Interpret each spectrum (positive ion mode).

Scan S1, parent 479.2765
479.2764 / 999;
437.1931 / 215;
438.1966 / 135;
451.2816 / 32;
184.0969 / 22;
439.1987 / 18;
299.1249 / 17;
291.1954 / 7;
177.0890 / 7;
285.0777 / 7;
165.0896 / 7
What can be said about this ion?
Tentative composition C28H40NaO5+. This ion alone may not settle the call. Eluted at 5.8 min.

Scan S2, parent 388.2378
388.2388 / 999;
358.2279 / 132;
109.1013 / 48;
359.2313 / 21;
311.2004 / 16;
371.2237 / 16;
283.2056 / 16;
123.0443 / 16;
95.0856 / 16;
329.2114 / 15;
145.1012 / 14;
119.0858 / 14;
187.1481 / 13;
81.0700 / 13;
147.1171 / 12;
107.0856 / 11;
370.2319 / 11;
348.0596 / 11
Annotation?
Reads as metal adduct ion. (p = 0.52). Eluted at 5.9 min.

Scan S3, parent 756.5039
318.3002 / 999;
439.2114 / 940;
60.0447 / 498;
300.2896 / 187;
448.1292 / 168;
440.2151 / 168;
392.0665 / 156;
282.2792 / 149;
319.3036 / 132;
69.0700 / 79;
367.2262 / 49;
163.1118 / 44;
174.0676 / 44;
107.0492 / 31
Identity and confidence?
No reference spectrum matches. No formula scored well. By mass alone: 69.0700 C5H9+, 60.0447 C2H6NO+. Eluted at 5.9 min.

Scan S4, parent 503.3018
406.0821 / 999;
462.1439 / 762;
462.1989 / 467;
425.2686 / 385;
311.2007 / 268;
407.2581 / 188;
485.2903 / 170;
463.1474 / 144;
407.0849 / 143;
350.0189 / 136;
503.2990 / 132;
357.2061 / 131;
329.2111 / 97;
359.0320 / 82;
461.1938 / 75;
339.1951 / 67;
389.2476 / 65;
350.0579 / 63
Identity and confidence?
Likely formula C29H42O7 ([M+H]+, ion C29H43O7+). Much of the strong signal is not assigned to this ion. Eluted at 5.9 min.

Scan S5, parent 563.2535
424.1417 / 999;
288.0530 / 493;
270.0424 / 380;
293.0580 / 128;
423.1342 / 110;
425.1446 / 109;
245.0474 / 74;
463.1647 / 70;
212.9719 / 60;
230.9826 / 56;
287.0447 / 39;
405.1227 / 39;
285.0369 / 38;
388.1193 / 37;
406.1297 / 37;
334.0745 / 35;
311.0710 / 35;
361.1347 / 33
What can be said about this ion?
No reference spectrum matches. Tentative formulas, best first: C27H39N4O7S+ 0.17. Eluted at 5.9 min.

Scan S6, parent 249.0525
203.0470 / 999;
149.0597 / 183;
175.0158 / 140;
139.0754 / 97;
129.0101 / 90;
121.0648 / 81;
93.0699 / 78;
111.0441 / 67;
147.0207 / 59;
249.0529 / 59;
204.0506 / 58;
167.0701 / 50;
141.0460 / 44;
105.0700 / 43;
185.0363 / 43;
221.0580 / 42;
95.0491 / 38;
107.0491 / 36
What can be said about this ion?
Likely formula C10H13ClO5 ([M+H]+, ion C10H14ClO5+). (p = 0.83). Eluted at 5.8 min.
Annotated peaks: 93.0699 C7H9+; 105.0700 C8H9+; 111.0441 C6H7O2+; 121.0648 C8H9O+; 129.0101 C6H6ClO+; 139.0754 C8H11O2+; 141.0460 C8H10Cl+; 147.0207 C6H8ClO2+; 149.0597 C9H9O2+ loss of CH5ClO3; 167.0701 C9H11O3+ loss of CH3ClO2; 175.0158 C7H8ClO3+ loss of C3H6O2; 185.0363 C9H10ClO2+ loss of CH2O2 + H2O; 203.0470 C9H12ClO3+ loss of CH2O2; 221.0580 C9H14ClO4+ loss of CO; 249.0529 precursor

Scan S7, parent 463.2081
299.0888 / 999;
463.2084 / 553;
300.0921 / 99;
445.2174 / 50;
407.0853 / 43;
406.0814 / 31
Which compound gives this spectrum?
Tentative composition C26H32NaO6+. (p = 0.84). Eluted at 5.6 min.
Annotated peaks: 299.0888 C15H16NaO5+; 463.2084 precursor

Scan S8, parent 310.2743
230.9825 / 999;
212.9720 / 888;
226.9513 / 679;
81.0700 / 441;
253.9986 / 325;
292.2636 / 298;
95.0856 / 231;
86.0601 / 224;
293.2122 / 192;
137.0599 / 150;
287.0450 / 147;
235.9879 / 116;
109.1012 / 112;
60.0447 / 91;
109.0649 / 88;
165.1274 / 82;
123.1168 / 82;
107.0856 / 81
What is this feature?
Composition C19H36NO2+; not identified further. A better scan would help confirm this. Much of the strong signal is not assigned to this ion. Eluted at 5.9 min.

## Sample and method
Source: Alternaria
Acquired on: Q Exactive
Preparation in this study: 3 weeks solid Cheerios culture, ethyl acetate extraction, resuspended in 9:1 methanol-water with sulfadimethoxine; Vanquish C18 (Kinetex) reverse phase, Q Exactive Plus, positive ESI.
Material: fungal culture extract
Extract: ethyl acetate
Time: 3 weeks
Method: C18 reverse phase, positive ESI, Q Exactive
Dataset: Chemical and Genetic Fungal Diversity
